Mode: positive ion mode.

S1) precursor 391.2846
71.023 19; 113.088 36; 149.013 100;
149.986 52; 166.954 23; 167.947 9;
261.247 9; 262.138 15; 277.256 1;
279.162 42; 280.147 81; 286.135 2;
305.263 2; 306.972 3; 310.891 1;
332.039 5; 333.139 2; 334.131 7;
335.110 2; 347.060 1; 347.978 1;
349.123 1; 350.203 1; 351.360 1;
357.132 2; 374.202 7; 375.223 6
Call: Ion formula probably C24H39O4+. A better scan would help confirm this. Much of the strong signal is not assigned to this ion. tR 33.4 min.

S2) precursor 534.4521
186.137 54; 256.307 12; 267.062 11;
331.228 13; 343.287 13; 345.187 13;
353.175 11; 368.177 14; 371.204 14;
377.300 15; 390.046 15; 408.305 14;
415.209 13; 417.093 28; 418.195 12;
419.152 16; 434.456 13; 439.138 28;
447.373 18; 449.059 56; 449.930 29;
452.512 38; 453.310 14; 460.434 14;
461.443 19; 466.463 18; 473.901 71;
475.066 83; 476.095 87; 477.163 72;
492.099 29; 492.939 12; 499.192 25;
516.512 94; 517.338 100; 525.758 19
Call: Ion formula probably C33H60NO4+. A better scan would help confirm this. Much of the strong signal is not assigned to this ion. tR 32.6 min.

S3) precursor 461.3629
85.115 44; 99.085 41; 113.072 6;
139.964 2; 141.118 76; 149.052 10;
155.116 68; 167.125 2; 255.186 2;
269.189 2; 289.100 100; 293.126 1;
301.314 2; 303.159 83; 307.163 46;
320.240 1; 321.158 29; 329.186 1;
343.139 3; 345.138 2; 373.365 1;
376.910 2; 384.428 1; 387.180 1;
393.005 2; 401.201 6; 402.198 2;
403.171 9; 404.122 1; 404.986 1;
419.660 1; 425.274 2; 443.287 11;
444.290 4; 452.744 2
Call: Ion formula probably C29H49O4+. A better scan would help confirm this. Much of the strong signal is not assigned to this ion. tR 32.8 min.

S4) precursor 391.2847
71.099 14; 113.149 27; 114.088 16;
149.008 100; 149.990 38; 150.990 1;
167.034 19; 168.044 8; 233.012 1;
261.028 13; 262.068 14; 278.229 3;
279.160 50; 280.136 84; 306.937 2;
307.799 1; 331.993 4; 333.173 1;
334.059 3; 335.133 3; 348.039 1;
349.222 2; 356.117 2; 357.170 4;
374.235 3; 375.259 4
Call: Ion formula probably C24H39O4+. Much of the strong signal is not assigned to this ion. tR 31.2 min.

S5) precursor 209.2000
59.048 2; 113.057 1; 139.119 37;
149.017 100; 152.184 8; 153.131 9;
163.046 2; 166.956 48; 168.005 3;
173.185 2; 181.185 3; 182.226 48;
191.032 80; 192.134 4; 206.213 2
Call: Reads as siloxane background ion. A better scan would help confirm this. Estimated probability 0.93. tR 31.9 min.

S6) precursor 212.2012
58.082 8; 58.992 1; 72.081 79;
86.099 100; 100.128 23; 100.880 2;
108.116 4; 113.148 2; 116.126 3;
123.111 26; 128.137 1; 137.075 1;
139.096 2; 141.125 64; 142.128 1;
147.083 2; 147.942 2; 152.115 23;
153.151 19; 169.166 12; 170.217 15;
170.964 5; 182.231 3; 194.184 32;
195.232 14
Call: Ion formula probably C13H26NO+. Much of the strong signal is not assigned to this ion. tR 33.3 min.

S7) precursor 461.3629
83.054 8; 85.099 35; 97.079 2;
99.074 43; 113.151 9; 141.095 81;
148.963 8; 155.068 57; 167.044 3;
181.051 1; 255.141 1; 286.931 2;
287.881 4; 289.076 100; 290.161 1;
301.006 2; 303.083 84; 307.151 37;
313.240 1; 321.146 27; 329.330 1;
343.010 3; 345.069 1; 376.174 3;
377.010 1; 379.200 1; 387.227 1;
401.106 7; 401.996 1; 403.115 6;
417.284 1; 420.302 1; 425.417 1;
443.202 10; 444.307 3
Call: Ion formula probably C29H49O4+. This ion alone may not settle the call. Much of the strong signal is not assigned to this ion. tR 31.9 min.

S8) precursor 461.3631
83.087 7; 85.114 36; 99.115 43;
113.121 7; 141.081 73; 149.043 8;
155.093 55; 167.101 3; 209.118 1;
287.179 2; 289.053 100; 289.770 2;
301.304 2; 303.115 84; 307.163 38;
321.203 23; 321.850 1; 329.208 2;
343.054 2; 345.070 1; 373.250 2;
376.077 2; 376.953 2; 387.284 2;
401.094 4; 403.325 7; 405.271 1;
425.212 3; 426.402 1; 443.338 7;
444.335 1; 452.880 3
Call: Ion formula probably C29H49O4+. This ion alone may not settle the call. Much of the strong signal is not assigned to this ion. tR 32.3 min.

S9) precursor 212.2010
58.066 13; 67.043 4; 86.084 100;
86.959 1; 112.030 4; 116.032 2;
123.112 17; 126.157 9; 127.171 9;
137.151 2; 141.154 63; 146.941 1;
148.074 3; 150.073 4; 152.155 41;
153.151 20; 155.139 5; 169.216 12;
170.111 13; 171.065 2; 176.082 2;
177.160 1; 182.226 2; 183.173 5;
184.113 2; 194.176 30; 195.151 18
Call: Ion formula probably C13H26NO+. Much of the strong signal is not assigned to this ion. tR 32.5 min.

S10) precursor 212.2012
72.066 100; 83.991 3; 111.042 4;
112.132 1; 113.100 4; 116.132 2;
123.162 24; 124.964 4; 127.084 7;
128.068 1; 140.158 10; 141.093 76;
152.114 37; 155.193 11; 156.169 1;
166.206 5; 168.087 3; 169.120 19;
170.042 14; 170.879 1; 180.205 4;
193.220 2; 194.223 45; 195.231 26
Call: Ion formula probably C13H26NO+. Much of the strong signal is not assigned to this ion. tR 32.0 min.

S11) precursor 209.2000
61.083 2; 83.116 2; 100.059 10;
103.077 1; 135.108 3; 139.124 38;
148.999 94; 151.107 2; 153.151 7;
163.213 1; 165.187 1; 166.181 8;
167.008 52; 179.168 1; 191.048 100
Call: Reads as siloxane background ion. A better scan would help confirm this. Estimated probability 0.87. tR 31.0 min.

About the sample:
MS platform: LTQ Velos ETD
Method: LC-MS/MS lipidomics, positive mode
Run type: pooled QC
Data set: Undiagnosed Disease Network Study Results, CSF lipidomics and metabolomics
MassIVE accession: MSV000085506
